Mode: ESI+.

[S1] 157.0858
55.0184 59 C3H3O+
55.0548 59 C4H7+
56.9653 73
61.0402 36
67.0547 65 C5H7+ (loss of C3H6O3)
69.0339 58 C4H5O+ (loss of C4H8O2)
69.0703 120 C5H9+ (loss of C3H4O3)
71.0495 94 C4H7O+ (loss of C4H6O2)
78.9973 36
79.0546 37
83.0494 82 C5H7O+ (loss of C3H6O2)
83.0857 62 C6H11+ (loss of C2H2O3)
84.0810 37
93.0700 92 C7H9+ (loss of CH2O2 + H2O)
95.0493 48 C6H7O+ (loss of C2H6O2)
96.0445 36
97.0077 147
97.0286 181 C5H5O2+ (loss of C3H8O)
97.0649 999 C6H9O+ (loss of C2H4O2)
98.0683 54
99.0441 128 C5H7O2+ (loss of C3H6O)
106.9920 241
111.0443 77 C6H7O2+ (loss of C2H6O)
111.0806 469 C7H11O+ (loss of CH2O2)
112.0839 36
114.0551 40
114.0914 34
115.0754 76 C6H11O2+ (loss of C2H2O)
122.0601 127
125.0027 451
125.0232 169
139.0393 50
139.0755 446 C8H11O2+ (loss of H2O)
140.0706 126
140.0792 32
157.0855 89 C8H13O3+ precursor
Call: Likely formula C8H12O3 ([M+H]+, ion C8H13O3+). (p = 0.75). Eluted at 0.5 min.
Ranked candidates for C8H12O3 [M+H]+: 4% 6-(2-oxopropyl)oxan-2-one, CC(=O)CC1CCCC(=O)O1; 4% 5-butanoyloxolan-2-one, CCCC(=O)C1CCC(=O)O1; 3% 3-(3-oxobutyl)oxolan-2-one, CC(=O)CCC1CCOC1=O; 89% not listed

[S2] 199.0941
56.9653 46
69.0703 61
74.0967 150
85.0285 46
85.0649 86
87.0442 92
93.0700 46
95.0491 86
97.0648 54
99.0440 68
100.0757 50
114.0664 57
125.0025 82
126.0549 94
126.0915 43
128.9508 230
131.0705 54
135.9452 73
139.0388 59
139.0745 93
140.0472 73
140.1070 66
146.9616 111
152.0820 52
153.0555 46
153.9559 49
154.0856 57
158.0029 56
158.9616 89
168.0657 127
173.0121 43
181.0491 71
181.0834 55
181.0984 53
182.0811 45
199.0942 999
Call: Likely formula C8H16O4 ([M+Na]+, ion C8H16NaO4+). Eluted at 0.5 min.

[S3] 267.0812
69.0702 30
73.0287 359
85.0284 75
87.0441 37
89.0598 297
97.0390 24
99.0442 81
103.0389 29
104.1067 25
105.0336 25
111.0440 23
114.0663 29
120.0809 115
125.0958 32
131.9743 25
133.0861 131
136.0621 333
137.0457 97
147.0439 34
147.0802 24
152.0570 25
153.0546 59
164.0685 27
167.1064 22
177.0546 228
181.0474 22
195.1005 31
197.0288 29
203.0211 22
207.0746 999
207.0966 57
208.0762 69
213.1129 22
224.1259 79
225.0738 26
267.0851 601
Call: Low-mass fragments fit 120.0809 C8H10N+, 89.0598 C4H9O2+, 85.0284 C4H5O2+, 73.0287 C3H5O2+. Possible markers: 89.0598 (polyethylene glycol unit). No formula scored well. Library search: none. Eluted at 0.5 min.

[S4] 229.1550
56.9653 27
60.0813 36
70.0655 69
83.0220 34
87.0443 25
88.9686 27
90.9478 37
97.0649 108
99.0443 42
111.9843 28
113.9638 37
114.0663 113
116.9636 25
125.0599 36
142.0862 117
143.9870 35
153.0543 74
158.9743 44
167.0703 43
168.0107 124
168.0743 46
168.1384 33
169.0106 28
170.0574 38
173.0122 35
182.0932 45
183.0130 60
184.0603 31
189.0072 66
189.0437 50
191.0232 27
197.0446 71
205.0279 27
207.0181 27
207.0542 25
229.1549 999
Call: Ion formula probably C11H21N2O3+. This scan alone may not settle the call. Eluted at 0.5 min.

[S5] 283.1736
73.0288 174 C3H5O2+
74.0603 15
83.0215 20
87.0442 100 C4H7O2+
89.0598 999 C4H9O2+
90.0632 20
95.0858 26
97.0285 17
97.0649 26
99.0441 27
107.0856 19
111.0807 20
114.0667 17
129.0907 16
133.0860 464 C6H13O3+
134.0897 26
136.0621 19
137.0458 312
150.0775 57
151.0616 582
151.0958 18
152.0567 713
173.0123 65
177.1124 92 C8H17O4+
183.1139 17
191.0220 17
193.0499 50
197.0780 21
200.9840 17
218.9962 17
223.0934 61
223.1074 52
239.1488 273 C10H23O6+ (loss of C2H4O)
265.1165 16
266.1388 15
283.1751 43 C12H27O7+ precursor
Call: [M+H]+ of C12H26O7; best candidate, uncertain: Hexaethylene glycol, OCCOCCOCCOCCOCCOCCO. This scan alone may not settle the call. (p = 0.50). Eluted at 0.5 min.
Ranked candidates for C12H26O7 [M+H]+: 50% Hexaethylene glycol, OCCOCCOCCOCCOCCOCCO; 50% not listed

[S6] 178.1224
55.9348 15
56.9653 25
58.0656 192 C3H8N+
59.0733 13
69.0702 27 C5H9+
71.0494 22 C4H7O+
73.0287 138
81.0337 26 C5H5O+ (loss of C6H11N)
81.0701 12
85.0649 12
87.0441 12
89.0598 17
91.0543 105 C7H7+ (loss of C4H9NO)
97.0283 13
97.0649 54 C6H9O+ (loss of C5H7N)
99.0441 115
105.0335 47 C7H5O+ (loss of C4H11N)
113.0598 40
119.0492 478 C8H7O+ (loss of C3H9N)
120.0525 34
125.0597 52
128.9509 45
131.0704 16
135.0395 36
135.9455 17
136.0280 17
143.0703 54
145.0334 53
146.9614 28
147.0442 25
149.0123 28
153.0502 130
153.9557 12
161.0808 15
173.0122 76
178.1227 999 C11H16NO+ precursor
Call: Tentatively trimethyl(phenacyl)azanium, C[N+](C)(C)CC(=O)c1ccccc1 or a related isomer (C11H16NO, [M]+). (p = 0.51). Eluted at 0.5 min.
Ranked candidates for C11H16NO [M]+: 49% trimethyl(phenacyl)azanium, C[N+](C)(C)CC(=O)c1ccccc1; 51% not listed

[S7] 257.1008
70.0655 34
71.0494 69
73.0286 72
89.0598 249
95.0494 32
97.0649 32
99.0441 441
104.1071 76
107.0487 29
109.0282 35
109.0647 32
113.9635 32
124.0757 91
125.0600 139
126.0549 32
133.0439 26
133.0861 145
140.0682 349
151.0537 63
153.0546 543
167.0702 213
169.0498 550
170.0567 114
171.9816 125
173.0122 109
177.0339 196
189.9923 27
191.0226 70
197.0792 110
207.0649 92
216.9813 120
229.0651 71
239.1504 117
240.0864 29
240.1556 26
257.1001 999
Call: Losses from the precursor: C2H4O2 to 197.0792. Low-mass fragments fit 104.1071 C5H14NO+, 95.0494 C6H7O+, 89.0598 C4H9O2+, 73.0286 C3H5O2+, 71.0494 C4H7O+, 70.0655 C4H8N+. Possible markers: 89.0598 (polyethylene glycol unit). No formula scored well. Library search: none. Eluted at 0.5 min.

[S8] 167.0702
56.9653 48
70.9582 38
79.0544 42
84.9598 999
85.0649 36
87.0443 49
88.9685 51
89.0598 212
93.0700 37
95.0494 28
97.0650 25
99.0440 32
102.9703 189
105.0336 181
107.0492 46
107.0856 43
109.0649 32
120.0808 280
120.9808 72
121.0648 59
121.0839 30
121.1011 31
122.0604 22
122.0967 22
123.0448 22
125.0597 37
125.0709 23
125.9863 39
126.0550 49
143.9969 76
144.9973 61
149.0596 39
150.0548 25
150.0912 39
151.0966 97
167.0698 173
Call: Low-mass fragments fit 89.0598 C4H9O2+. Possible markers: 89.0598 (polyethylene glycol unit). No formula scored well. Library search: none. Eluted at 0.5 min.

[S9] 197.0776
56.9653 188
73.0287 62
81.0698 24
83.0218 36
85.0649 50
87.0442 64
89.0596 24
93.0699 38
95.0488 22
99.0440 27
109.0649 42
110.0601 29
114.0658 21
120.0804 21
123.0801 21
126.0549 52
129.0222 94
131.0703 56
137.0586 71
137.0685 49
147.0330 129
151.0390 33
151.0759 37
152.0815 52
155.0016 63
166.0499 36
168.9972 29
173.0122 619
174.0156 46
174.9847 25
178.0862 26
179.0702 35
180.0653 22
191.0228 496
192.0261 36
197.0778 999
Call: Ion formula probably C8H14NaO4+. This scan alone may not settle the call. Some main peaks are unassigned, so the spectrum may be mixed. Eluted at 0.5 min.

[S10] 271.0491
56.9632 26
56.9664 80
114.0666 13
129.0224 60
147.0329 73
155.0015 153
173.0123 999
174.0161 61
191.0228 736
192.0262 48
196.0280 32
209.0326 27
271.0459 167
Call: Likely metal adduct ion. (p = 0.67). Eluted at 0.5 min.

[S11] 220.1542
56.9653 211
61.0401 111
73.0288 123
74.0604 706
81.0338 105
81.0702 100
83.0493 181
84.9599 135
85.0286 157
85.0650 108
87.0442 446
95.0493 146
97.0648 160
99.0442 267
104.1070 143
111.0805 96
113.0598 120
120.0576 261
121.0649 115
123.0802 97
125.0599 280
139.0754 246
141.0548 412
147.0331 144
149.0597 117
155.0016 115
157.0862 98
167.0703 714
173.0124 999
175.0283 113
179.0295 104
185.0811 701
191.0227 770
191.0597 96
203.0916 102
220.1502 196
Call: The ion is C10H22NO4+. This scan alone may not settle the call. Some main peaks are unassigned, so the spectrum may be mixed. Eluted at 0.5 min.

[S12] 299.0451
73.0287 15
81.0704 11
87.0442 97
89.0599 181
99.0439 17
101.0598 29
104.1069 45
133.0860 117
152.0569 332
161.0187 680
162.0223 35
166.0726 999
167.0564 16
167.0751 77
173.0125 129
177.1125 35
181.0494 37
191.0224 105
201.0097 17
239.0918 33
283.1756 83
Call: Low-mass fragments fit 89.0599 C4H9O2+, 87.0442 C4H7O2+. Possible markers: 89.0599 (polyethylene glycol unit). No formula scored well. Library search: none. Eluted at 0.5 min.

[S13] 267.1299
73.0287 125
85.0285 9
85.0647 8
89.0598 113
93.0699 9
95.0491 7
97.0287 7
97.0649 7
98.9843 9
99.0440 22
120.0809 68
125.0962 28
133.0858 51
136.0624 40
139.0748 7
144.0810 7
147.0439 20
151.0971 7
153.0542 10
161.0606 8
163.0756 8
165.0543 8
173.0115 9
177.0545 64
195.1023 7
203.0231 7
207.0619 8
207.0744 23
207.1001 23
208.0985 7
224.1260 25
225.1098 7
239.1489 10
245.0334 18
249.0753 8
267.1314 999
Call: Low-mass fragments fit 97.0287 C5H5O2+, 93.0699 C7H9+, 89.0598 C4H9O2+, 85.0285 C4H5O2+, 73.0287 C3H5O2+. Possible markers: 89.0598 (polyethylene glycol unit). No formula scored well. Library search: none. Eluted at 0.5 min.

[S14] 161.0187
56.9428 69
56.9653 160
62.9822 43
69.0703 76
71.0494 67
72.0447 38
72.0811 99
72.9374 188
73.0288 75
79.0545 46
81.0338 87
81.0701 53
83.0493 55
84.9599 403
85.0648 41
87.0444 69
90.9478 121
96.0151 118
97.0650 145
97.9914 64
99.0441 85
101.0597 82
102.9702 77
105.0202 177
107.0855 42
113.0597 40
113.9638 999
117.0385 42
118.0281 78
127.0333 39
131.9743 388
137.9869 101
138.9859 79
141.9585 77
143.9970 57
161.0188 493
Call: No formula scored well. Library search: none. Eluted at 0.5 min.

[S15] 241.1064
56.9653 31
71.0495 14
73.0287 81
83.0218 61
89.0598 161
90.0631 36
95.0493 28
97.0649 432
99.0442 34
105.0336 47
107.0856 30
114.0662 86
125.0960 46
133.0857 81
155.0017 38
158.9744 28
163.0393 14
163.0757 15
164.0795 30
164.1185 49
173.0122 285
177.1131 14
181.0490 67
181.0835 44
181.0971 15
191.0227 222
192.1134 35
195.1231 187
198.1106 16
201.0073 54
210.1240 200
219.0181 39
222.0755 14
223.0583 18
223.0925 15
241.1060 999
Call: Low-mass fragments fit 107.0856 C8H11+, 89.0598 C4H9O2+, 73.0287 C3H5O2+. Possible markers: 89.0598 (polyethylene glycol unit). No formula scored well. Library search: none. Eluted at 0.5 min.

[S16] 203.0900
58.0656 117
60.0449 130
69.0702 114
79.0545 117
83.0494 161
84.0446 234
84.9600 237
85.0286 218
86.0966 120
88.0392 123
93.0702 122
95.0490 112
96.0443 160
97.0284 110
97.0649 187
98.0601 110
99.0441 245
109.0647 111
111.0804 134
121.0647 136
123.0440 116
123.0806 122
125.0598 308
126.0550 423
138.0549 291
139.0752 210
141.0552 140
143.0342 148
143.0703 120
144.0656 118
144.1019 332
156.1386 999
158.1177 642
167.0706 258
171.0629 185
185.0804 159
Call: Losses from the precursor: H2O to 185.0804, CH4O to 171.0629. Low-mass fragments fit 144.0656 C6H10NO3+, 93.0702 C7H9+, 85.0286 C4H5O2+, 84.0446 C4H6NO+, 83.0494 C5H7O+, 79.0545 C6H7+, 69.0702 C5H9+, 60.0449 C2H6NO+, 58.0656 C3H8N+. Possible markers: 84.0446 (glutamate or glutamine fragment). No formula scored well. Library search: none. Eluted at 0.5 min.

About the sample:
Organism or sample type: Homo sapiens
Acquired on: Q Exactive
Method: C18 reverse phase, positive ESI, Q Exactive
Extract: ethanol-water (9:1)
Time: day 4
Material: oral cavity swab
Tags: SEED, untargeted metabolomics, fecal
